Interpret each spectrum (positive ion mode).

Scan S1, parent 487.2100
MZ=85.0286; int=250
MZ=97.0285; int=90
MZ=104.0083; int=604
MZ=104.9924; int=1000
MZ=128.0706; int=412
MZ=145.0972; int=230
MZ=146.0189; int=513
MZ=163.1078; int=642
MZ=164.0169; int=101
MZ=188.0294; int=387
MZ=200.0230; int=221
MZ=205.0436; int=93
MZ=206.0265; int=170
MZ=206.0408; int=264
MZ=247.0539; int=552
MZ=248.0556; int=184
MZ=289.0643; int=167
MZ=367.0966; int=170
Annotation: Tentative composition C18H35N2O13+. A better scan would help confirm this. It comes off at 15 s.
Fragment ions: 85.0286: C4H5O2+; 97.0285: C5H5O2+; 128.0706: C6H10NO2+; 145.0972: C6H13N2O2+; 163.1078: C6H15N2O3+
Chance of each structure for C18H34N2O13 [M+H]+: Glucosylgalactosyl hydroxylysine, NCC(CCC(N)C(=O)O)OC1OC(CO)C(O)C(O)C1OC1OC(CO)C(O)C(O)C1O: 0.20; something else: 0.80

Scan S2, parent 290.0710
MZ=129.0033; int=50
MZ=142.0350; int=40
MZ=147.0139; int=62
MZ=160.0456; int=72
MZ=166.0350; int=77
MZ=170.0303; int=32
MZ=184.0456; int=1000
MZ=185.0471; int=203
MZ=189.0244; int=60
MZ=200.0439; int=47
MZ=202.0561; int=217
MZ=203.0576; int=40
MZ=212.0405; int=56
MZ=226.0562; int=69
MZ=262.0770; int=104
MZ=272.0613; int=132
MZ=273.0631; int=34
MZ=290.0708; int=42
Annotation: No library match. Formula: undetermined. Precursor loses H2O to 272.0613, CO to 262.0770. It comes off at 17 s.

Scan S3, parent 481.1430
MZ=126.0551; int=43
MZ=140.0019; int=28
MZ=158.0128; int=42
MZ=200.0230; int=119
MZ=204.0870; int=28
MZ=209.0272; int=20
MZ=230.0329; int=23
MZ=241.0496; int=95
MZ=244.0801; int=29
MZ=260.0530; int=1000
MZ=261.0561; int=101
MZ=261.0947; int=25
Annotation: Tentative composition C16H30KN2O12+. Another ion of the same compound would help confirm this. It comes off at 18 s.
Fragment ions: 126.0551: C6H8NO2+; 241.0496: C14H9O4+; 260.0530: C8H15KNO6+

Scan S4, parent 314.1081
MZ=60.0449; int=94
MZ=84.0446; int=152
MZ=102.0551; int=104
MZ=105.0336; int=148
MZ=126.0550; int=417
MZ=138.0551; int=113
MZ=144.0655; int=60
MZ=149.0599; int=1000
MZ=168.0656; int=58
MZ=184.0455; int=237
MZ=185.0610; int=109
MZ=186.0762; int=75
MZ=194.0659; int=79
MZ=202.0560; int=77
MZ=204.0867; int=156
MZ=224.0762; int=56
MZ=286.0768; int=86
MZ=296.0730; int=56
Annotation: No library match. Formula: undetermined. Fragments with one fitting formula: 144.0655 C6H10NO3+, 102.0551 C4H8NO2+, 84.0446 C4H6NO+, 60.0449 C2H6NO+. Commonly read as 84.0446 (glutamate or glutamine fragment), though other structures fit. It comes off at 20 s.

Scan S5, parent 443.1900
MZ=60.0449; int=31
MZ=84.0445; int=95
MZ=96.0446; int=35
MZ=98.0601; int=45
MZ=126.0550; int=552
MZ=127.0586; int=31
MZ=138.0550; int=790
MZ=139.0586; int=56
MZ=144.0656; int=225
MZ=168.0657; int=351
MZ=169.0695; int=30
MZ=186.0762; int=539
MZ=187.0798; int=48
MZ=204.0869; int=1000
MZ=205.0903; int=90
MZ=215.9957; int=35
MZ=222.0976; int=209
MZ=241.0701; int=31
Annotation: Tentative composition C16H31N2O12+. Likely class: Organooxygen compounds. It comes off at 20 s.
Fragment ions: 84.0445: C4H6NO+; 98.0601: C5H8NO+; 126.0550: C6H8NO2+; 138.0550: C7H8NO2+; 144.0656: C6H10NO3+; 168.0657: C8H10NO3+; 186.0762: C8H12NO4+; 204.0869: C8H14NO5+; 222.0976: C8H16NO6+

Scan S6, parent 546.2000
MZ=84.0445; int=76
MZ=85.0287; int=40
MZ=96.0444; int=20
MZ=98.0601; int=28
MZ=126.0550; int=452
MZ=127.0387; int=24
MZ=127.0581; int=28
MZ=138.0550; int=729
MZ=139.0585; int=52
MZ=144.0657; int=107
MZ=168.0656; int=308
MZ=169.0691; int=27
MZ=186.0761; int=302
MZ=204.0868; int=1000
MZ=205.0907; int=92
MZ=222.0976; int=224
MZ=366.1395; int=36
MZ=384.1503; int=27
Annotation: [M+H]+ of C20H35NO16; a weak lead is beta-Galp-(1->4)-Glcp-(1->3)-GalpNAc, CC(=O)NC1C(O)OC(CO)C(O)C1OC1OC(CO)C(OC2OC(CO)C(O)C(O)C2O)C(O)C1O or something close to it. Likely class: Organooxygen compounds. It comes off at 21 s.
Fragment ions: 84.0445: C4H6NO+; 126.0550: C6H8NO2+; 138.0550: C7H8NO2+; 144.0657: C6H10NO3+; 168.0656: C8H10NO3+; 186.0761: C8H12NO4+; 204.0868: C8H14NO5+; 222.0976: C8H16NO6+

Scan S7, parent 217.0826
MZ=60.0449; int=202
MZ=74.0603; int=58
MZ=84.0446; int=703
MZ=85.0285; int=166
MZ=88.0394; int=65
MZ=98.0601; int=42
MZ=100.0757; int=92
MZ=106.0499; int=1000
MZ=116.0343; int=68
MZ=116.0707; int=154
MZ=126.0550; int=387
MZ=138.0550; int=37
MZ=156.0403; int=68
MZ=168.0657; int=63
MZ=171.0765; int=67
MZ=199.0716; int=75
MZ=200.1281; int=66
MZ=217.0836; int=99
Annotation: [M+H]+ of C8H12N2O5; a weak lead is O=C1CCC(C(=O)NC(CO)C(=O)O)N1 or something close to it. Likely class: Carboxylic acids and derivatives. It comes off at 22 s.
Fragment ions: 60.0449: C2H6NO+; 74.0603: C3H8NO+; 84.0446: C4H6NO+; 85.0285: C4H5O2+; 88.0394: C3H6NO2+; 98.0601: C5H8NO+; 100.0757: C5H10NO+; 106.0499: C3H8NO3+; 116.0343: C4H6NO3+; 116.0707: C5H10NO2+; 126.0550: C6H8NO2+ (loss of C2H5NO3); 171.0765: C7H11N2O3+ (loss of CH2O2); 199.0716: C8H11N2O4+ (loss of H2O); 217.0836: precursor
Chance of each structure: O=C1CCC(C(=O)NC(CO)C(=O)O)N1 as [M+H]+: 0.50; H-glu-ser-oh, NC(CCC(=O)O)C(=O)NC(CO)C(=O)O as [M+H-H2O]+: 0.06; something else: 0.44

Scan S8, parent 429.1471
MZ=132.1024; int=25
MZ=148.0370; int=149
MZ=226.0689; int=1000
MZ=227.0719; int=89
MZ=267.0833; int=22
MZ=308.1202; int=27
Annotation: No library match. Ranked ion formulas (unconfirmed): C16H26N2NaO10+ (96% of fragment height). Precursor loses C8H13NO5 to 226.0689. It comes off at 23 s.

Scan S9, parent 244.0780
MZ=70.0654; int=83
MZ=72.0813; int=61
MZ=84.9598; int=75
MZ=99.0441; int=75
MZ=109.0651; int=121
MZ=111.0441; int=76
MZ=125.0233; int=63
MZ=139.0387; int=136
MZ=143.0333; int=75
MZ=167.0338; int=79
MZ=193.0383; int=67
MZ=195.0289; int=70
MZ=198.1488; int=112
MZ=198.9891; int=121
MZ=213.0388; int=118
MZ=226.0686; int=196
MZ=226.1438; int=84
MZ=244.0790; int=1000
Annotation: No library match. Formula: undetermined. Precursor loses H2O to 226.0686. Fragments with one fitting formula: 72.0813 C4H10N+, 70.0654 C4H8N+. Commonly read as 70.0654 (proline immonium), though other structures fit. It comes off at 38 s.

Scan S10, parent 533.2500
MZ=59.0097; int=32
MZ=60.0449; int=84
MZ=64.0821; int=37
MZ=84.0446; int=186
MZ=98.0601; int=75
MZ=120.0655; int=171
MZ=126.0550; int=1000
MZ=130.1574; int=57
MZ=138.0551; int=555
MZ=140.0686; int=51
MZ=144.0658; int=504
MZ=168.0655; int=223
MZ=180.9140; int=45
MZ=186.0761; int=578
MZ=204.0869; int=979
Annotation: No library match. Formula: undetermined. Fragments with one fitting formula: 144.0658 C6H10NO3+, 120.0655 C4H10NO3+, 84.0446 C4H6NO+, 60.0449 C2H6NO+. Commonly read as 84.0446 (glutamate or glutamine fragment), though other structures fit. It comes off at 42 s.

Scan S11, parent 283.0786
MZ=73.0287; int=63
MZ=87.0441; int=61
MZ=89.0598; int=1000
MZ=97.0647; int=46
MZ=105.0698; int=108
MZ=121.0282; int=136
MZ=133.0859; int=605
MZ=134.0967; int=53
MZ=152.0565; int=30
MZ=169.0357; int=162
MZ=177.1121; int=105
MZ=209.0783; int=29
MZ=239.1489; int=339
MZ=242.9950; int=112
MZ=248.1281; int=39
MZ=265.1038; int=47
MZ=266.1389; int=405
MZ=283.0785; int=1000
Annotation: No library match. Formula: undetermined. Fragments with one fitting formula: 105.0698 C8H9+, 89.0598 C4H9O2+, 87.0441 C4H7O2+, 73.0287 C3H5O2+. Commonly read as 89.0598 (polyethylene glycol unit), though other structures fit. It comes off at 55 s.

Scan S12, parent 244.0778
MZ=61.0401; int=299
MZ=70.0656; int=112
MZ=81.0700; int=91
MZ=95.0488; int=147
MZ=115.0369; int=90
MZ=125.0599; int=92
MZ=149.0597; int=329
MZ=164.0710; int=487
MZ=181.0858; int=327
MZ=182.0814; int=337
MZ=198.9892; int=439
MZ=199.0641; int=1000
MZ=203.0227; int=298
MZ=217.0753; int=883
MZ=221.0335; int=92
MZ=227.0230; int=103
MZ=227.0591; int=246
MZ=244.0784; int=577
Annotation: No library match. Formula: undetermined. Fragments with one fitting formula: 70.0656 C4H8N+. It comes off at 59 s.

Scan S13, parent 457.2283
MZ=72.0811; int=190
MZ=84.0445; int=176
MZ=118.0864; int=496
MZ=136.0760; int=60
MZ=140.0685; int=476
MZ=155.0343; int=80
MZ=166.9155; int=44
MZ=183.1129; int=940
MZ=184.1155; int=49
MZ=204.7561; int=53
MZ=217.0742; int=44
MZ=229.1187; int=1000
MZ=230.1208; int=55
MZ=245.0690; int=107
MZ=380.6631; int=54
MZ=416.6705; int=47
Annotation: Tentative composition C20H33N4O8+. Likely class: Carboxylic acids and derivatives. It comes off at 62 s.
Fragment ions: 72.0811: C4H10N+; 84.0445: C4H6NO+; 118.0864: C5H12NO2+; 136.0760: C8H10NO+; 140.0685: C5H8N4O+•; 183.1129: C9H15N2O2+; 229.1187: C10H17N2O4+; 245.0690: C13H11NO4+•

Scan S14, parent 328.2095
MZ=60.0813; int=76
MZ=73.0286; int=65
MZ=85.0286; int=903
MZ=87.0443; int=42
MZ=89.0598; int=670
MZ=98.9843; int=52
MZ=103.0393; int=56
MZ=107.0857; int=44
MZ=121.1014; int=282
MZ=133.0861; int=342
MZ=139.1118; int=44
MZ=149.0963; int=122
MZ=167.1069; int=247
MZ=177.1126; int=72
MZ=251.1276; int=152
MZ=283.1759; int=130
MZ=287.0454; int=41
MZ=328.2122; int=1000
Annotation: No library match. Ranked ion formulas (unconfirmed): C17H30NO5+ (86% of fragment height). Fragments with one fitting formula: 121.1014 C9H13+, 103.0393 C4H7O3+, 89.0598 C4H9O2+, 85.0286 C4H5O2+, 73.0286 C3H5O2+, 60.0813 C3H10N+. Commonly read as 89.0598 (polyethylene glycol unit), 85.0286 (the acylcarnitine marker), though other structures fit. It comes off at 85 s.

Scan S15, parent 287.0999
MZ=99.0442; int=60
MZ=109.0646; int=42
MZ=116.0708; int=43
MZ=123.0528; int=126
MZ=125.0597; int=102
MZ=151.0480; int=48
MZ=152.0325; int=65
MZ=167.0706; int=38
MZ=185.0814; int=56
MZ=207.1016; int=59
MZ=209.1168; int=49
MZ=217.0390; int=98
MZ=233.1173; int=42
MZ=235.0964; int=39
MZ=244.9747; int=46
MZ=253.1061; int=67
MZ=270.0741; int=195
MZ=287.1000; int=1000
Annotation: Tentative composition C13H16N2NaO4+. It comes off at 99 s.
Fragment ions: 99.0442: C5H7O2+; 109.0646: C7H9O+; 116.0708: C5H10NO2+; 123.0528: C4H8N2NaO+; 125.0597: C7H9O2+; 151.0480: C5H8N2NaO2+; 152.0325: C5H7NNaO3+; 167.0706: C9H11O3+; 185.0814: C9H13O4+; 207.1016: C12H15O3+ (loss of CHN2NaO); 235.0964: C13H15O4+ (loss of HN2Na); 270.0741: C13H13NNaO4+ (loss of NH3); 287.1000: precursor
Chance of each structure for C13H16N2O4 [M+Na]+: Phenylacetylglutamine, NC(=O)CCC(NC(=O)Cc1ccccc1)C(=O)O: 0.26; something else: 0.74

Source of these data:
Species: Homo sapiens
Acquired on: Q Exactive
Sample metadata: time: day 2; extract: ethanol-water (9:1); material: feces; method: C18 reverse phase, positive ESI, Q Exactive
Keywords: SEED, untargeted metabolomics, fecal
